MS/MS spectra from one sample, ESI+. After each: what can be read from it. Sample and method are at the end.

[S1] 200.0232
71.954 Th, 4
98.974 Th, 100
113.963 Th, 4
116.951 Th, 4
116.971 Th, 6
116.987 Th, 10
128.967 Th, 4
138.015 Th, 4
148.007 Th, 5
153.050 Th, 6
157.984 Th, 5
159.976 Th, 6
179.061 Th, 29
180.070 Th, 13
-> Likely inorganic or metal-containing ion. tR 266 s.

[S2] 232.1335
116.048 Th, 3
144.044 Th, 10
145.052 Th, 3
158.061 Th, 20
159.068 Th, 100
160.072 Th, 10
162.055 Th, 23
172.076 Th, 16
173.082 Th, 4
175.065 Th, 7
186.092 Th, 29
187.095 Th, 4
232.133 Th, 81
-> [M+H]+ of C14H17NO2; best candidate, uncertain: 1-hydroxy-2-pentylquinolin-4-one, CCCCCc1cc(=O)c2ccccc2n1O. tR 270 s.
Assigned peaks: 144.044: C9H6NO+; 158.061: C10H8NO+; 159.068: C10H9NO+•; 162.055: C9H8NO2+; 172.076: C11H10NO+; 186.092: C12H12NO+; 232.133: precursor
Structure candidates for C14H17NO2 [M+H]+, most likely first: 1-hydroxy-2-pentylquinolin-4-one, CCCCCc1cc(=O)c2ccccc2n1O (0.59); other (0.41)

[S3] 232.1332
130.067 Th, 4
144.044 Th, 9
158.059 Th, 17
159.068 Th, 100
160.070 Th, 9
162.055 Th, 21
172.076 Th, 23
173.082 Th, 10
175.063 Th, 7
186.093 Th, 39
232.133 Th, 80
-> Ion C14H18NO2+, likely [M+H]+ of C14H17NO2; structure open. This scan alone may not settle the call. tR 272 s.
Assigned peaks: 144.044: C9H6NO+; 158.059: C10H8NO+; 159.068: C10H9NO+•; 162.055: C9H8NO2+; 172.076: C11H10NO+; 232.133: precursor

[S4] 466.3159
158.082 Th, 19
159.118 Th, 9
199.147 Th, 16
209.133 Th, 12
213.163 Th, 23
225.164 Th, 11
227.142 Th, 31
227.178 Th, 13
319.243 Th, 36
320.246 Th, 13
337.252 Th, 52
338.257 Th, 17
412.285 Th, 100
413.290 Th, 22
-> [M+H]+ of C26H43NO6, probably glycocholic acid, CC(CCC(=O)NCC(=O)O)C1CCC2C3C(O)CC4CC(O)CCC4(C)C3CC(O)C12C. Class: Steroids and steroid derivatives. tR 279 s.
Assigned peaks: 209.133: C16H17+; 213.163: C16H21+; 225.164: C17H21+; 319.243: C24H31+; 337.252: C24H33O+; 412.285: C26H38NO3+
Structure candidates for C26H43NO6 [M+H]+, most likely first: glycocholic acid, CC(CCC(=O)NCC(=O)O)C1CCC2C3C(O)CC4CC(O)CCC4(C)C3CC(O)C12C (0.88); other (0.12)

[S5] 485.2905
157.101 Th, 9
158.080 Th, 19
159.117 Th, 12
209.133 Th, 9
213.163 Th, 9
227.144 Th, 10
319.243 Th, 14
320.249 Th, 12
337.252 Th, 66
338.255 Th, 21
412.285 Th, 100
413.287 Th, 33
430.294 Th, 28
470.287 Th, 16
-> Tentative composition C29H41O6+. The call may need more than this one scan. tR 286 s.

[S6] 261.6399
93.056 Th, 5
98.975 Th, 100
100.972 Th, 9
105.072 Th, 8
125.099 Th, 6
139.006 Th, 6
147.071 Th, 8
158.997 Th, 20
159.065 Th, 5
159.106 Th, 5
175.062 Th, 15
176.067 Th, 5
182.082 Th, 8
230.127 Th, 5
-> Likely inorganic or metal-containing ion. This scan alone may not settle the call. tR 288 s.

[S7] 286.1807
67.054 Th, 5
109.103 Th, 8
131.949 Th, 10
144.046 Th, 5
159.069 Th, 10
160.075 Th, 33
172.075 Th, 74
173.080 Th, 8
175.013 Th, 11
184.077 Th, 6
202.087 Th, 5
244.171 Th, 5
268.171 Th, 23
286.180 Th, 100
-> Ion C18H24NO2+, likely [M+H]+ of C18H23NO2; structure open. This scan alone may not settle the call. tR 289 s.
Assigned peaks: 67.054: C5H7+; 160.075: C10H10NO+; 172.075: C11H10NO+; 202.087: C12H12NO2+; 286.180: precursor

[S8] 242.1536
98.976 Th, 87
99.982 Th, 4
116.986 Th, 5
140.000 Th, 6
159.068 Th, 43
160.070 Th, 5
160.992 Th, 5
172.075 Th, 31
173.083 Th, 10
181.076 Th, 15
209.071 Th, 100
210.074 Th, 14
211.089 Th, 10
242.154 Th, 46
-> Composition C16H20NO+; not identified further. Much of the strong signal is not assigned to this ion. tR 290 s.

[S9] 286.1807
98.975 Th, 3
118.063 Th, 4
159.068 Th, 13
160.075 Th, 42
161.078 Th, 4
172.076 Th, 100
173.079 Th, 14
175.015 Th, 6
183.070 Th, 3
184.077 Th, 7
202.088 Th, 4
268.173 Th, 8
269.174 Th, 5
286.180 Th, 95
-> Ion C18H24NO2+, likely [M+H]+ of C18H23NO2; structure open. This scan alone may not settle the call. tR 290 s.
Assigned peaks: 159.068: C10H9NO+•; 160.075: C10H10NO+; 172.076: C11H10NO+; 286.180: precursor

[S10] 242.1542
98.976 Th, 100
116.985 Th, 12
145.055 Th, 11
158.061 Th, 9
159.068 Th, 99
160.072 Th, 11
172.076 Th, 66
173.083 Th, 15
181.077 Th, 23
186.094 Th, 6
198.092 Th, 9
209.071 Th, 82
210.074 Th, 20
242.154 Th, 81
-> Composition C16H20NO+; not identified further. tR 291 s.

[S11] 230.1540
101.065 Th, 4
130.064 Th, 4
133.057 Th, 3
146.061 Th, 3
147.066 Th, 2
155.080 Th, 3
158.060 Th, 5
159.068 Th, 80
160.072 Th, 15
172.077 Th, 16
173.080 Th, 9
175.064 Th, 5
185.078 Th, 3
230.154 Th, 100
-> Ion C15H20NO+, likely [M+H]+ of C15H19NO; structure open. This scan alone may not settle the call. tR 293 s.
Assigned peaks: 130.064: C9H8N+; 158.060: C10H8NO+; 159.068: C10H9NO+•; 230.154: precursor
Structure candidates for C15H19NO [M+H]+, most likely first: 2-hexyl-1H-quinolin-4-one, CCCCCCc1cc(=O)c2ccccc2[nH]1 (in silico) (0.10); other (0.90)

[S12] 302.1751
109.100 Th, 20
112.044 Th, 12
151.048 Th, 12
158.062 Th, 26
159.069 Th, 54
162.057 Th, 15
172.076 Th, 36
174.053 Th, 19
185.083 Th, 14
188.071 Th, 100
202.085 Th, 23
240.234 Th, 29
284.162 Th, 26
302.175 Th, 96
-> Ion C18H24NO3+, likely [M+H]+ of C18H23NO3; structure open. This scan alone may not settle the call. tR 293 s.
Assigned peaks: 109.100: C8H13+; 159.069: C10H9NO+•; 172.076: C11H10NO+; 185.083: C12H11NO+•; 188.071: C11H10NO2+; 302.175: precursor
Structure candidates for C18H23NO3 [M+H]+, most likely first: CC(=O)CCCCCCCc1cc(=O)c2ccccc2n1O (in silico) (0.08); CCCCCCCC1OC1c1cc(=O)c2ccccc2n1O (in silico) (0.04); O=c1cc(C=CCCCCCCCO)n(O)c2ccccc12 (in silico) (0.03); other (0.85)

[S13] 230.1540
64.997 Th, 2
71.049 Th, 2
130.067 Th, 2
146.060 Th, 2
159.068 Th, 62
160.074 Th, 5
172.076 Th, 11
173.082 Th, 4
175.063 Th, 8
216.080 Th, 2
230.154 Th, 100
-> Ion C15H20NO+, likely [M+H]+ of C15H19NO; structure open. This scan alone may not settle the call. tR 294 s.
Assigned peaks: 159.068: C10H9NO+•; 172.076: C11H10NO+; 230.154: precursor
Structure candidates for C15H19NO [M+H]+, most likely first: 2-hexyl-1H-quinolin-4-one, CCCCCCc1cc(=O)c2ccccc2[nH]1 (in silico) (0.16); other (0.84)

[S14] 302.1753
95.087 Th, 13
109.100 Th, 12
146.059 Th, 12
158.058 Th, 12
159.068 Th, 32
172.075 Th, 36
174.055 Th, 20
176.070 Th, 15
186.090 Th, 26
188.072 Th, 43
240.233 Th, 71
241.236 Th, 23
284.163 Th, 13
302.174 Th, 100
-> Composition C18H24NO3+; not identified further. This scan alone may not settle the call. tR 294 s.

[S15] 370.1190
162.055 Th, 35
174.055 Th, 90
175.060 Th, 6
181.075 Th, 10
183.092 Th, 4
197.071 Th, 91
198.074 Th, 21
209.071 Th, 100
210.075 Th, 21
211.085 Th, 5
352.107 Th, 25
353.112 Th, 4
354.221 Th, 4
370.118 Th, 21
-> Neutral losses: H2O to 352.107. tR 298 s.

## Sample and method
Source: Pseudomonas aeruginosa
Acquired on: impact
Study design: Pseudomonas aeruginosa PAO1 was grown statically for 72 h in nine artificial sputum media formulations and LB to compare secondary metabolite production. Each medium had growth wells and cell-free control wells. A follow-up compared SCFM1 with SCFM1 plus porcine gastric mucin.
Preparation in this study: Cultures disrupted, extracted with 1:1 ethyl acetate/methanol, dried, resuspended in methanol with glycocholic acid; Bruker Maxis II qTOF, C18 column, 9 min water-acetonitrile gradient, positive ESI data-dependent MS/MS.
Strain: PAO1
Medium: Winstanley artificial sputum medium
Setting: static 24-well plate, 37 C
Porcine gastric mucin % w/v: 0.5
Time: 72 h
Study: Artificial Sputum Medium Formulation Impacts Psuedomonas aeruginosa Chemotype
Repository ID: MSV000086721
